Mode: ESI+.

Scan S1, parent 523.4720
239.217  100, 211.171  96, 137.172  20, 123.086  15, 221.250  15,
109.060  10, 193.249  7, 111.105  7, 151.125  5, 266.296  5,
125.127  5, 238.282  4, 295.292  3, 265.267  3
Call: Ion formula C33H63O4+; adduct and structure open. This scan alone may not settle the call. It comes off at 4133 s.

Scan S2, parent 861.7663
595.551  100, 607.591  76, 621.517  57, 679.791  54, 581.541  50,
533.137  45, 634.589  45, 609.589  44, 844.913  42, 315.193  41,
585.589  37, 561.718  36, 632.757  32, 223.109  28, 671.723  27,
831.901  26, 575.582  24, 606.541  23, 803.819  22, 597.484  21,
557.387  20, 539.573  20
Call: Best ion formula, uncertain: C53H101N2O6+. Another ion of the same compound would help confirm this. It comes off at 4138 s.

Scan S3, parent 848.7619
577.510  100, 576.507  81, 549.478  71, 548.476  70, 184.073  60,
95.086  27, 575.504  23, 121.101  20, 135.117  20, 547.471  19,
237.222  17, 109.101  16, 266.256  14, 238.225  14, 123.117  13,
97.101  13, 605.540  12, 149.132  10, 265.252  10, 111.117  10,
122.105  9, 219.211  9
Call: Fragments with one fitting formula: 149.132 C11H17+, 135.117 C10H15+, 123.117 C9H15+, 121.101 C9H13+, 111.117 C8H15+, 109.101 C8H13+, 97.101 C7H13+, 95.086 C7H11+. No confident formula. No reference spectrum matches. It comes off at 4141 s.

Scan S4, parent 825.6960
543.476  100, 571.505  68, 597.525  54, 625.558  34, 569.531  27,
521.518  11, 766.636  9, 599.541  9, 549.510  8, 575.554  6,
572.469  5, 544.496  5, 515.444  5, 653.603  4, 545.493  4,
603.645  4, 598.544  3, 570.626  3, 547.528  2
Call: Best ion formula, uncertain: C51H94NaO6+. It comes off at 4142 s.
Fragment ions: 569.531 = C39H69O2+; 571.505 = C36H68NaO3+; 625.558 = C42H73O3+; 653.603 = C48H77+ (C3H17NaO6 lost)

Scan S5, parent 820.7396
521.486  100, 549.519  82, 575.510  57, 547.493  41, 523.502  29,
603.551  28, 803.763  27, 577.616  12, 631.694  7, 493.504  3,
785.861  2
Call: Best ion formula, uncertain: C51H98NO6+. It comes off at 4145 s.

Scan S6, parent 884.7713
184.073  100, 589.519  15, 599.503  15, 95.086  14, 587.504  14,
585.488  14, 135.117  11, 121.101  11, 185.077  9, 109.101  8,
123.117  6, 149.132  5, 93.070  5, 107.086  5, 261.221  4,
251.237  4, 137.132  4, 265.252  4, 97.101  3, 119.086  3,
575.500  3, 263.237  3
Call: Fragments with one fitting formula: 149.132 C11H17+, 135.117 C10H15+, 123.117 C9H15+, 121.101 C9H13+, 109.101 C8H13+, 95.086 C7H11+. No confident formula. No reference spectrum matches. It comes off at 4145 s.

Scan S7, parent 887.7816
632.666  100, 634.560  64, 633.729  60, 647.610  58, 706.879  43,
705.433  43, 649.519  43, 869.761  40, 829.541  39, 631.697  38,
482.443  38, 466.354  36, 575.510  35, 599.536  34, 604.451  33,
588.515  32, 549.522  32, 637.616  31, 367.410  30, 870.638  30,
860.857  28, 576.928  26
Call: Best ion formula, uncertain: C55H103N2O6+. Another ion of the same compound would help confirm this. It comes off at 4146 s.

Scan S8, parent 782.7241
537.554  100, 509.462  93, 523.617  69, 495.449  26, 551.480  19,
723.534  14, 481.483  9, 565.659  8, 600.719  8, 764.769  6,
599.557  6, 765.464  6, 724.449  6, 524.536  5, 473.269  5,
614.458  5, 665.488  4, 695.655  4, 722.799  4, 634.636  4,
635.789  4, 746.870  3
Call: Best ion formula, uncertain: C48H96NO6+. It comes off at 4152 s.

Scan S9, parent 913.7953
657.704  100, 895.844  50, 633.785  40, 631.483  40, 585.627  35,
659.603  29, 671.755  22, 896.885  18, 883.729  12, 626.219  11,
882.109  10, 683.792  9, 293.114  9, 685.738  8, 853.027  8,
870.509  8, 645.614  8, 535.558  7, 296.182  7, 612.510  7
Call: Ion formula C57H105N2O6+; adduct and structure open. Another ion of the same compound would help confirm this. It comes off at 4153 s.

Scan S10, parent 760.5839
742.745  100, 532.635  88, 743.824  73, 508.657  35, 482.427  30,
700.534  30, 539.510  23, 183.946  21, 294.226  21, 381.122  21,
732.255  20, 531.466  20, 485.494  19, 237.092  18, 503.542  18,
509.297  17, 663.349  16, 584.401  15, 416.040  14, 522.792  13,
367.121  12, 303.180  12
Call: Best ion formula, uncertain: C42H83NO8P+. This scan alone may not settle the call. It comes off at 4156 s.

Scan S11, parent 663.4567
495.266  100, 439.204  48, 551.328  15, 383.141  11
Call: [M+H]+ of C42H63O4P; probably Tris(2,4-di-tert-butylphenyl)phosphate, CC(C)(C)c1ccc(OP(=O)(Oc2ccc(C(C)(C)C)cc2C(C)(C)C)Oc2ccc(C(C)(C)C)cc2C(C)(C)C)c(C(C)(C)C)c1 or a near isomer. Class: Organic phosphoric acids and derivatives. Estimated probability 0.83. It comes off at 4161 s.
Structure candidates for C42H63O4P [M+H]+, most likely first: 0.43 Tris(2,4-di-tert-butylphenyl)phosphate, CC(C)(C)c1ccc(OP(=O)(Oc2ccc(C(C)(C)C)cc2C(C)(C)C)Oc2ccc(C(C)(C)C)cc2C(C)(C)C)c(C(C)(C)C)c1; 0.03 tris(3,5-ditert-butylphenyl) phosphate, CC(C)(C)c1cc(OP(=O)(Oc2cc(C(C)(C)C)cc(C(C)(C)C)c2)Oc2cc(C(C)(C)C)cc(C(C)(C)C)c2)cc(C(C)(C)C)c1; 0.54 none of these
Fragment ions: 383.141 = C22H24O4P+; 439.204 = C26H32O4P+; 495.266 = C30H40O4P+ (C12H24 lost); 551.328 = C34H48O4P+ (C8H16 lost)

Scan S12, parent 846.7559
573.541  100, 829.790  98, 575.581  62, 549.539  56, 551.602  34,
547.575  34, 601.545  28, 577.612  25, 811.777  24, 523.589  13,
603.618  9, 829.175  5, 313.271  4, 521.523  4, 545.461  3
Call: Best ion formula, uncertain: C53H100NO6+. It comes off at 4164 s.

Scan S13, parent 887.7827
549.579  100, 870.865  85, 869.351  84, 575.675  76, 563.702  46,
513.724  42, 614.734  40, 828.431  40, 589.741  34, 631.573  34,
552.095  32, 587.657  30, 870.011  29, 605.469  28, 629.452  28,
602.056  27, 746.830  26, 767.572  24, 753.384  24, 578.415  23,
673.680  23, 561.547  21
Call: Best ion formula, uncertain: C55H103N2O6+. Another ion of the same compound would help confirm this. It comes off at 4168 s.

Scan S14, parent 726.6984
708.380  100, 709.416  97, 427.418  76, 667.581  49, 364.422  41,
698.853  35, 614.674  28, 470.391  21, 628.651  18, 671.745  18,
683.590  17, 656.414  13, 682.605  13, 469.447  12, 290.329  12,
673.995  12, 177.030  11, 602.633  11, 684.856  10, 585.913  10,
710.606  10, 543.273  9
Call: Best ion formula, uncertain: C45H92NO5+. This scan alone may not settle the call. It comes off at 4168 s.

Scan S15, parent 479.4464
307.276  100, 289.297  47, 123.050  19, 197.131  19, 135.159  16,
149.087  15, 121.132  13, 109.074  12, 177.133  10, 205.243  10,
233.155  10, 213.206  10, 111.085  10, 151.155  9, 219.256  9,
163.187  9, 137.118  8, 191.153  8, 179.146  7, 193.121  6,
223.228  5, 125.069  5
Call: Best ion formula, uncertain: C31H59O3+. This scan alone may not settle the call. Some main peaks are unassigned, so the spectrum may be mixed. It comes off at 4172 s.

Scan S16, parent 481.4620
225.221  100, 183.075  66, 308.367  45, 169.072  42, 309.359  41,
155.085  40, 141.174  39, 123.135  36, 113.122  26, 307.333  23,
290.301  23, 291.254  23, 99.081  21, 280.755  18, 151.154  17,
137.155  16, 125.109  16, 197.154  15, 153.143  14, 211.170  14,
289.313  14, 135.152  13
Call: Fragments with one fitting formula: 155.085 C12H11+, 99.081 C6H11O+. No confident formula. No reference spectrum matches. It comes off at 4172 s.

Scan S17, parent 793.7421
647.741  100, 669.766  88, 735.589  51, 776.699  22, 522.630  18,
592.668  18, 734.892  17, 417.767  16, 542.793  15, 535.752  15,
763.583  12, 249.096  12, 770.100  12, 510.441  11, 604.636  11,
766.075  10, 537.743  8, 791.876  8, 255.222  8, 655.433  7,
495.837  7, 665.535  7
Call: Best ion formula, uncertain: C49H97N2O5+. Another ion of the same compound would help confirm this. It comes off at 4176 s.

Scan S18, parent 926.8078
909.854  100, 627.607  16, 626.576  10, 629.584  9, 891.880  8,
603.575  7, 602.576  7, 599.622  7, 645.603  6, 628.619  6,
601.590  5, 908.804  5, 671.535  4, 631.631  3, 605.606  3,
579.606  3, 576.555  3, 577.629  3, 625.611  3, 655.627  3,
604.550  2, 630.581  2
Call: Best ion formula, uncertain: C59H106NO6+. The selected precursor is its M+2 isotope peak. It comes off at 4178 s.

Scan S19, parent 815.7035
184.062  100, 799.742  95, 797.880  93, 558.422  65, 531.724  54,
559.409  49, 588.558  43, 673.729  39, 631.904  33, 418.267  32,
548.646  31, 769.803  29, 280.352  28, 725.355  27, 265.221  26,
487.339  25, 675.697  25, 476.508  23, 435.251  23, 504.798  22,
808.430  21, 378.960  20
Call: Best ion formula, uncertain: C47H96N2O6P+. This scan alone may not settle the call. It comes off at 4186 s.

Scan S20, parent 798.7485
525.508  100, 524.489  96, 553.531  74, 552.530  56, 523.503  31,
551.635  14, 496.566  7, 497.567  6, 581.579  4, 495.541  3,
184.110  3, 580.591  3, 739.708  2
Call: Best ion formula, uncertain: C49H98NO6+. The selected precursor is its M+2 isotope peak. It comes off at 4188 s.

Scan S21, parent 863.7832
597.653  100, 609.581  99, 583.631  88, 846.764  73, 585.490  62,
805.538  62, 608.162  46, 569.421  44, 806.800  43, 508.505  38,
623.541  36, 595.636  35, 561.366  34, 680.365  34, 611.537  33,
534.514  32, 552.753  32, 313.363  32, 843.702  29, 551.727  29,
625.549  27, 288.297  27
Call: Best ion formula, uncertain: C53H103N2O6+. Another ion of the same compound would help confirm this. It comes off at 4188 s.

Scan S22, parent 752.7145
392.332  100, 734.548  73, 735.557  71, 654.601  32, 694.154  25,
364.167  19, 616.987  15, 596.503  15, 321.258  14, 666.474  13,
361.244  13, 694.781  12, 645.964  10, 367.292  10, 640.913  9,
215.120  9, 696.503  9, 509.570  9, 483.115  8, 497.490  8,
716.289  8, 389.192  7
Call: Best ion formula, uncertain: C47H94NO5+. It comes off at 4188 s.

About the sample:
Organism or sample type: Homo sapiens
Acquired on: LTQ Orbitrap Velos
Sample: time: 12 h; method: lipidomics LC-MS/MS, positive mode, C18 column, LTQ Orbitrap Velos; treatment: pandemic H1N1 influenza virus (Cal04); material: cultured lung cells, lipid extract; strain: Calu-3; extract: MPLEx chloroform/methanol, organic phase (lipids)
Study: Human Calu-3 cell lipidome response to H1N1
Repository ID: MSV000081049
